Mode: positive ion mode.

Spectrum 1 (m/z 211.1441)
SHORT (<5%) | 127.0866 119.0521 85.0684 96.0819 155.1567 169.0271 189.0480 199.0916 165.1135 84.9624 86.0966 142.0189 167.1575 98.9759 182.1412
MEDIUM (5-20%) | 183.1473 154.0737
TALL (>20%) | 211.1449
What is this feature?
Best ion formula, uncertain: C11H19N2O2+. tR 172 s.

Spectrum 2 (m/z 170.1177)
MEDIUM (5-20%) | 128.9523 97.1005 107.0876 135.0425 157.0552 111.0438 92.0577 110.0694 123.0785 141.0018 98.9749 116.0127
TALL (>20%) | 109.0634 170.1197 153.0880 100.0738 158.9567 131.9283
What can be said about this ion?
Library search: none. No formula scored well. Precursor loses C3H9N to 111.0438. Small ions: 111.0438 C6H7O2+, 97.1005 C7H13+. tR 172 s.

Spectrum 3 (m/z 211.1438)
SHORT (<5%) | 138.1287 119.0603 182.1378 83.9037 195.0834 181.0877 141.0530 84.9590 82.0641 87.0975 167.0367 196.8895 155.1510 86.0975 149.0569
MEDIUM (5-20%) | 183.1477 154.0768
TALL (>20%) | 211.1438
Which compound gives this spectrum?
Best ion formula, uncertain: C11H19N2O2+. tR 173 s.

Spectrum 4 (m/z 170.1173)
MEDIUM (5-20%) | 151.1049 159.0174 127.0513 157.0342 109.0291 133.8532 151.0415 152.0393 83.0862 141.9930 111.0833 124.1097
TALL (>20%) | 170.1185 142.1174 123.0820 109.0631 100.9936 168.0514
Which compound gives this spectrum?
Best ion formula, uncertain: C9H16NO2+. Some main peaks are unassigned, so the spectrum may be mixed. tR 174 s.

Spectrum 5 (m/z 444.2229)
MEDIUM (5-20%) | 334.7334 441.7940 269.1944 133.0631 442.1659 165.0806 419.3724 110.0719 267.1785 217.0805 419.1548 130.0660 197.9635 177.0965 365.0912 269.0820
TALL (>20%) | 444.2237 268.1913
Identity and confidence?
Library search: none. No formula scored well. Precursor loses C6H8O6 to 268.1913. tR 174 s.

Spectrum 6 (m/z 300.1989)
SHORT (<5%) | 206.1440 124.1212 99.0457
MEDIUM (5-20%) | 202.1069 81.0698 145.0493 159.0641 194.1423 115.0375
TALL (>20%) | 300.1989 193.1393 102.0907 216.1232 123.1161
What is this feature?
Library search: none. No formula scored well. Small ions: 123.1161 C9H15+, 102.0907 C5H12NO+, 81.0698 C6H9+. tR 174 s.

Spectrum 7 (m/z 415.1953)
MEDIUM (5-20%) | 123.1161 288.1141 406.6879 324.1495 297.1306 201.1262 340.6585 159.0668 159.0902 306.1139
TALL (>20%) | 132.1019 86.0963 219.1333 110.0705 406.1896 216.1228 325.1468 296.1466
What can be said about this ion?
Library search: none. No formula scored well. Small ions: 132.1019 C6H14NO2+, 123.1161 C9H15+, 86.0963 C5H12N+. Commonly read as 86.0963 (leucine or isoleucine immonium), though other structures fit. tR 175 s.

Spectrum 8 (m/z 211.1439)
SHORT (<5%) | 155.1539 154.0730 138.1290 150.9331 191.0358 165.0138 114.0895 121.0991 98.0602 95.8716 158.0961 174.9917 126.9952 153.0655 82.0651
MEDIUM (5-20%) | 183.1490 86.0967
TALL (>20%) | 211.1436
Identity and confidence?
Tentatively Cyclo(proline-leucine), CC(C)CC1NC(=O)C2CCCN2C1=O or a related isomer (C11H18N2O2, [M+H]+). Likely class: Carboxylic acids and derivatives. Estimated probability 0.56. tR 175 s.
Structure candidates for C11H18N2O2 [M+H]+, most likely first: Cyclo(proline-leucine), CC(C)CC1NC(=O)C2CCCN2C1=O: 56% | CCCCC1NC(=O)C2CCCN2C1=O: 4% | something else: 40%
Assigned peaks: m/z 211.1436 C11H19N2O2+ (precursor) | m/z 183.1490 C10H19N2O+ (loss of CO) | m/z 158.0961 C11H12N+ (loss of 2 H2O + NH3) | m/z 155.1539 C9H19N2+ (loss of C2O2) | m/z 154.0730 C7H10N2O2+• | m/z 153.0655 C7H9N2O2+ (loss of C4H10) | m/z 98.0602 C5H8NO+ (loss of C6H11NO) | m/z 86.0967 C5H12N+ (loss of C6H7NO2) | m/z 82.0651 C5H8N+ (loss of C6H11NO2)

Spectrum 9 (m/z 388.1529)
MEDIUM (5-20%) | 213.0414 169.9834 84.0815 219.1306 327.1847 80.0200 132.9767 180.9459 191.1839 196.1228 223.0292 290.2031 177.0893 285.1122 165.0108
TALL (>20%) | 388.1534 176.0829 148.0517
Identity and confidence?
C19H23ClN5O2+; most likely C19H22ClN5O2 as [M+H]+. No structure assigned. tR 175 s.

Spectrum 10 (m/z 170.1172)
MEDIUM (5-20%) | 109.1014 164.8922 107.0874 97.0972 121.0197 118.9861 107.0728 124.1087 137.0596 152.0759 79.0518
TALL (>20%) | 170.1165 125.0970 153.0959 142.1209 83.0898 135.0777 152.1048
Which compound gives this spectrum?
The ion is C9H16NO2+. A better scan would help confirm this. tR 176 s.

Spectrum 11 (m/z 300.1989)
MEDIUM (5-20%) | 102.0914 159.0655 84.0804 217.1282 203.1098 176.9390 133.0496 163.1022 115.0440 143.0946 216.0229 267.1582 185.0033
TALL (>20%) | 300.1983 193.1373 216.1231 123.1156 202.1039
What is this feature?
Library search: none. No formula scored well. Small ions: 102.0914 C5H12NO+, 84.0804 C5H10N+. Commonly read as 84.0804 (lysine or pipecolate immonium), though other structures fit. tR 177 s.

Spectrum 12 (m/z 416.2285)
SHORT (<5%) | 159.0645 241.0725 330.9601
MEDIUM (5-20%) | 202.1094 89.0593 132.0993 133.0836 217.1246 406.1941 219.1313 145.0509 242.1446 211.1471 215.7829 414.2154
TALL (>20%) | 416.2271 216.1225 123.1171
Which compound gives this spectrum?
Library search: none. No formula scored well. Small ions: 159.0645 C7H11O4+, 145.0509 C7H5N4+, 89.0593 C4H9O2+. Commonly read as 89.0593 (polyethylene glycol unit), though other structures fit. tR 177 s.

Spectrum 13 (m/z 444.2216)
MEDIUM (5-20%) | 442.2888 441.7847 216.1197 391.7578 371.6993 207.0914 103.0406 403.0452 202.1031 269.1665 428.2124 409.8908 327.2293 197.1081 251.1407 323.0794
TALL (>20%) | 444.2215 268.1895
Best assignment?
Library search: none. No formula scored well. Precursor loses C6H8O6 to 268.1895. tR 177 s.

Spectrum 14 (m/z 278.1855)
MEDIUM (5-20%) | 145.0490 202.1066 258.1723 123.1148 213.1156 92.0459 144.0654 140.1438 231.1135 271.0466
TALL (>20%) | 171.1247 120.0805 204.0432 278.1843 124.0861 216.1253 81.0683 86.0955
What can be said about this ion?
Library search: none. No formula scored well. Small ions: 120.0805 C8H10N+. Commonly read as 120.0805 (phenylalanine immonium), though other structures fit. tR 178 s.

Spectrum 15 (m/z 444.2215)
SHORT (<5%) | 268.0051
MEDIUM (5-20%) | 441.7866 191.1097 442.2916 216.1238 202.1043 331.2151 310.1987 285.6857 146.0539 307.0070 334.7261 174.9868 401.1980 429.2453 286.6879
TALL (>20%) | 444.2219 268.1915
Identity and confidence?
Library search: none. No formula scored well. tR 178 s.

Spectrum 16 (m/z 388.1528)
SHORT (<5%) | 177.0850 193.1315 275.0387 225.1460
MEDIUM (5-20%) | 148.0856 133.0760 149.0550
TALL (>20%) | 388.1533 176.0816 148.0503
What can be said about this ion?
[M+H]+ of C19H22ClN5O2; best candidate, uncertain: 4'-hydroxytrazodone, O=c1n(CCCN2CCN(c3ccc(O)c(Cl)c3)CC2)nc2ccccn12. Likely class: Diazinanes. A better scan would help confirm this. Estimated probability 0.57. tR 178 s.
Structure candidates for C19H22ClN5O2 [M+H]+, most likely first: 4'-hydroxytrazodone, O=c1n(CCCN2CCN(c3ccc(O)c(Cl)c3)CC2)nc2ccccn12: 57% | O=c1n(CCC[N+]2([O-])CCN(c3cccc(Cl)c3)CC2)nc2ccccn12: 3% | something else: 40%
Assigned peaks: m/z 388.1533 C19H23ClN5O2+ (precursor) | m/z 176.0816 C9H10N3O+ | m/z 148.0856 C8H10N3+ | m/z 148.0503 C7H6N3O+ | m/z 133.0760 C8H9N2+

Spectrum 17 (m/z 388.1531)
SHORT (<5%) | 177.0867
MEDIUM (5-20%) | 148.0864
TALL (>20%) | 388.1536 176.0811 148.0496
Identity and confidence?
Tentatively 4'-hydroxytrazodone, O=c1n(CCCN2CCN(c3ccc(O)c(Cl)c3)CC2)nc2ccccn12 or a related isomer (C19H22ClN5O2, [M+H]+). Likely class: Diazinanes. Estimated probability 0.53. tR 179 s.
Structure candidates for C19H22ClN5O2 [M+H]+, most likely first: 4'-hydroxytrazodone, O=c1n(CCCN2CCN(c3ccc(O)c(Cl)c3)CC2)nc2ccccn12: 37% | O=c1n(CCC[N+]2([O-])CCN(c3cccc(Cl)c3)CC2)nc2ccccn12: 4% | something else: 59%
Assigned peaks: m/z 388.1536 C19H23ClN5O2+ (precursor) | m/z 176.0811 C9H10N3O+ | m/z 148.0864 C8H10N3+ | m/z 148.0496 C7H6N3O+

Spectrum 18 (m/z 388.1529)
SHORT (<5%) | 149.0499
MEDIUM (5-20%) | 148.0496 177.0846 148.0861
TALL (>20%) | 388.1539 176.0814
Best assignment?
Tentatively 4'-hydroxytrazodone, O=c1n(CCCN2CCN(c3ccc(O)c(Cl)c3)CC2)nc2ccccn12 or a related isomer (C19H22ClN5O2, [M+H]+). Likely class: Diazinanes. Estimated probability 0.52. tR 180 s.
Structure candidates for C19H22ClN5O2 [M+H]+, most likely first: 4'-hydroxytrazodone, O=c1n(CCCN2CCN(c3ccc(O)c(Cl)c3)CC2)nc2ccccn12: 36% | O=c1n(CCC[N+]2([O-])CCN(c3cccc(Cl)c3)CC2)nc2ccccn12: 4% | something else: 60%
Assigned peaks: m/z 388.1539 C19H23ClN5O2+ (precursor) | m/z 176.0814 C9H10N3O+ | m/z 148.0861 C8H10N3+ | m/z 148.0496 C7H6N3O+

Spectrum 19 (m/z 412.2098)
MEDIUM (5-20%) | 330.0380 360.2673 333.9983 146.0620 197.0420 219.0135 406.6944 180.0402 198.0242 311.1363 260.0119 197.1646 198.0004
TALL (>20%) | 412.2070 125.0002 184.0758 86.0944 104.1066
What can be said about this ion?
Best ion formula, uncertain: C17H35NO8P+. A better scan would help confirm this. tR 180 s.

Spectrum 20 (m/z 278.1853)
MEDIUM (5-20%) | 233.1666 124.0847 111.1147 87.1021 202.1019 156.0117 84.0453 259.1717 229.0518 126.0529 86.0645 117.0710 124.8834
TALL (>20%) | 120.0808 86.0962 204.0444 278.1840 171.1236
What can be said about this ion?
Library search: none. No formula scored well. Small ions: 120.0808 C8H10N+, 86.0962 C5H12N+. Commonly read as 120.0808 (phenylalanine immonium), 86.0962 (leucine or isoleucine immonium), though other structures fit. tR 181 s.

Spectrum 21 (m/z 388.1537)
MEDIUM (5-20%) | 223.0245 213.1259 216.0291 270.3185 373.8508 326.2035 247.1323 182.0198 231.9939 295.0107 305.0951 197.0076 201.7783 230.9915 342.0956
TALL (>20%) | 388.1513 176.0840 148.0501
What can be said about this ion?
The ion is C19H23ClN5O2+. A better scan would help confirm this. tR 181 s.

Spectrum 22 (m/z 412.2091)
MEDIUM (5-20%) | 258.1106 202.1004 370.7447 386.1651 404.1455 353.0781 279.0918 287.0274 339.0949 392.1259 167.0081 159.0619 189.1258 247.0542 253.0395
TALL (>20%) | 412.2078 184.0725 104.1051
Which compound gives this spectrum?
C17H35NO8P+; most likely C17H34NO8P as [M+H]+. No structure assigned. tR 182 s.

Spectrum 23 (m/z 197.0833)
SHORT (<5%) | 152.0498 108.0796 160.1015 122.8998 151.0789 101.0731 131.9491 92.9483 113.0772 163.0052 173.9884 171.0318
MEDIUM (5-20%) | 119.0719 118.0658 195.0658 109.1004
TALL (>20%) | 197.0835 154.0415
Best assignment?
The ion is C10H14ClN2+. A better scan would help confirm this. tR 182 s.

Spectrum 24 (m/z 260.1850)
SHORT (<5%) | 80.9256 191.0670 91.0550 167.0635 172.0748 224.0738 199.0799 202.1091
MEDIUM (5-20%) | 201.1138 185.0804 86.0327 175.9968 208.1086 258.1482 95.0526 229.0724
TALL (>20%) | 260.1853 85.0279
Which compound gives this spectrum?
Best ion formula, uncertain: C13H26NO4+. Estimated probability 0.80. tR 183 s.
Assigned peaks: m/z 260.1853 C13H26NO4+ (precursor) | m/z 91.0550 C7H7+ (loss of C6H19NO4) | m/z 85.0279 C4H5O2+ (loss of C9H21NO2)

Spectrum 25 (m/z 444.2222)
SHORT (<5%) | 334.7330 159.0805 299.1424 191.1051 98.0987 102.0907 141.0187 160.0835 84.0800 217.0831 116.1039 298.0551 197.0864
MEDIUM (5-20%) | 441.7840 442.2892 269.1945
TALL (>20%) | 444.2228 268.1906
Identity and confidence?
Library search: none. No formula scored well. Precursor loses C6H8O6 to 268.1906. Small ions: 102.0907 C5H12NO+. tR 183 s.

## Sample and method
Organism or sample type: Homo sapiens
Mass spectrometer: maXis 4G
Preparation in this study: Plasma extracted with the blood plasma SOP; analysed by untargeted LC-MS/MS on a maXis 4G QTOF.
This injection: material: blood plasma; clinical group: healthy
Project: Nobel twin study blood plasma
